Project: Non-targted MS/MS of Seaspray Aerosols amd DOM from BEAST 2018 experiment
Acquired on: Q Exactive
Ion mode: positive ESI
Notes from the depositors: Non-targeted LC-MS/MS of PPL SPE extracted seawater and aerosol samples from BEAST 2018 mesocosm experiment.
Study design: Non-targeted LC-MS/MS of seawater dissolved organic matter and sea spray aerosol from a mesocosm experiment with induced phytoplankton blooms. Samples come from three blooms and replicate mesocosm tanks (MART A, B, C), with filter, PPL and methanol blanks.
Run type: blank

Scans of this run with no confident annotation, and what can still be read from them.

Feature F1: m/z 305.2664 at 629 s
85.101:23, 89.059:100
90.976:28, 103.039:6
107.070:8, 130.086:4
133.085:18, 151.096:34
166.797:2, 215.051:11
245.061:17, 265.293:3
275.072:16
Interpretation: [M+H]+ of C17H36O4; a weak lead is 2-[2-(2-undecoxyethoxy)ethoxy]ethanol, CCCCCCCCCCCOCCOCCOCCO or something close to it. Class: Organooxygen compounds.
Structure candidates for C17H36O4 [M+H]+, most likely first: 2-[2-(2-undecoxyethoxy)ethoxy]ethanol, CCCCCCCCCCCOCCOCCOCCO (61%); 2-[2-[2-(8-methyldecoxy)ethoxy]ethoxy]ethanol, CCC(C)CCCCCCCOCCOCCOCCO (4%); 2-[2-[2-(2-methyldecoxy)ethoxy]ethoxy]ethanol, CCCCCCCCC(C)COCCOCCOCCO (3%); not listed (32%)

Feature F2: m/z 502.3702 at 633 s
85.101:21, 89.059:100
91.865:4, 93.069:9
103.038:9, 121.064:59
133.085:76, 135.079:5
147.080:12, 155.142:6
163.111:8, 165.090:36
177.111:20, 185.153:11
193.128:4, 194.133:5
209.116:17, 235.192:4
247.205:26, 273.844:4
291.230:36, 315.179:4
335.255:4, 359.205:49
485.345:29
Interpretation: [M+NH4]+ of C27H48O7; a weak lead is CCCCCCCCCc1ccc(OCCOCCOCCOCCOCCOCCO)cc1 or something close to it.
Structure candidates for C27H48O7 [M+NH4]+, most likely first: CCCCCCC(C)(C)c1ccc(OCCOCCOCCOCCOCCOCCO)cc1 (21%); CCCCCCCCCc1ccc(OCCOCCOCCOCCOCCOCCO)cc1 (14%); not listed (65%)

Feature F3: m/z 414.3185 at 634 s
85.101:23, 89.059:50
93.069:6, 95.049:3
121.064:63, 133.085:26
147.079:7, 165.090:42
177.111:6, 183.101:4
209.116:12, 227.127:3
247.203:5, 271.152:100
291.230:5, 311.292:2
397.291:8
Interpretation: C23H44NO5+; most likely C23H40O5 as [M+NH4]+. No structure assigned.
Structure candidates for C23H40O5 [M+NH4]+, most likely first: CCCCCCC(C)(C)c1ccc(OCCOCCOCCOCCO)cc1 (30%); not listed (70%)

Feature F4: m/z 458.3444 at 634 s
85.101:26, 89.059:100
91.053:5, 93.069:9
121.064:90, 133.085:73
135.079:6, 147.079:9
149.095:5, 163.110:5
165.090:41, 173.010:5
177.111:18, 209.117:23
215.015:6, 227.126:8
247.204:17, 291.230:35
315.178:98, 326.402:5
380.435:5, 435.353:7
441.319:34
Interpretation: [M+NH4]+ of C25H44O6; a weak lead is CCCCCCCCCc1ccc(OCCOCCOCCOCCOCCO)cc1 or something close to it. Class: Benzene and substituted derivatives.
Structure candidates for C25H44O6 [M+NH4]+, most likely first: CCCCCCC(C)(C)c1ccc(OCCOCCOCCOCCOCCO)cc1 (28%); CCCCCCCCCc1ccc(OCCOCCOCCOCCOCCO)cc1 (14%); not listed (58%)

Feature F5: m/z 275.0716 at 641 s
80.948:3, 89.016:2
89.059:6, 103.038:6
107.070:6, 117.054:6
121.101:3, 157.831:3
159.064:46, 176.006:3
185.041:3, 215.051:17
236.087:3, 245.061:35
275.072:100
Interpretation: Composition C15H15O3S+; not identified further. A better scan would help confirm this.

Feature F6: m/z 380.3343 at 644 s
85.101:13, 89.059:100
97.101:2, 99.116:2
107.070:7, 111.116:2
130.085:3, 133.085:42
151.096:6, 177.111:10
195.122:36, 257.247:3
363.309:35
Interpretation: [M+NH4]+ of C20H42O5; probably 3,6,9,12-Tetraoxatetracosan-1-ol, CCCCCCCCCCCCOCCOCCOCCOCCO or a near isomer. Class: Organooxygen compounds.
Structure candidates for C20H42O5 [M+NH4]+, most likely first: 3,6,9,12-Tetraoxatetracosan-1-ol, CCCCCCCCCCCCOCCOCCOCCOCCO (83%); 2-[2-[2-[2-(3-methylundecoxy)ethoxy]ethoxy]ethoxy]ethanol, CCCCCCCCC(C)CCOCCOCCOCCOCCO (6%); not listed (11%)

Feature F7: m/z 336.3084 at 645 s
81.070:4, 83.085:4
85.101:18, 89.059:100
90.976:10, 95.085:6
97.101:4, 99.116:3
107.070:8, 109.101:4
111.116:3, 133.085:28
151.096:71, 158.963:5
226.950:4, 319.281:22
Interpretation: [M+NH4]+ of C18H38O4; probably Triethylene Glycol Monododecyl Ether, CCCCCCCCCCCCOCCOCCOCCO or a near isomer. Class: Organooxygen compounds.
Structure candidates for C18H38O4 [M+NH4]+, most likely first: Triethylene Glycol Monododecyl Ether, CCCCCCCCCCCCOCCOCCOCCO (71%); 2-[2-[2-(10-methylundecoxy)ethoxy]ethoxy]ethanol, CC(C)CCCCCCCCCOCCOCCOCCO (6%); 2-[2-[2-(3-methylundecoxy)ethoxy]ethoxy]ethanol, CCCCCCCCC(C)CCOCCOCCOCCO (5%); 2-[2-[2-(9-methylundecoxy)ethoxy]ethoxy]ethanol, CCC(C)CCCCCCCCOCCOCCOCCO (4%); 2-[2-[2-(5-methylundecoxy)ethoxy]ethoxy]ethanol, CCCCCCC(C)CCCCOCCOCCOCCO (3%); not listed (11%)

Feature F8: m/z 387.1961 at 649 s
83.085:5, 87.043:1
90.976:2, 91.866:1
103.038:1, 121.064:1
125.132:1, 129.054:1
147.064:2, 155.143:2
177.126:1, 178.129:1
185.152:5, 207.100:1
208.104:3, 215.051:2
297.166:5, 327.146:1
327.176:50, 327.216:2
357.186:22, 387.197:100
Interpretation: Ion formula probably C17H32NaO8+.
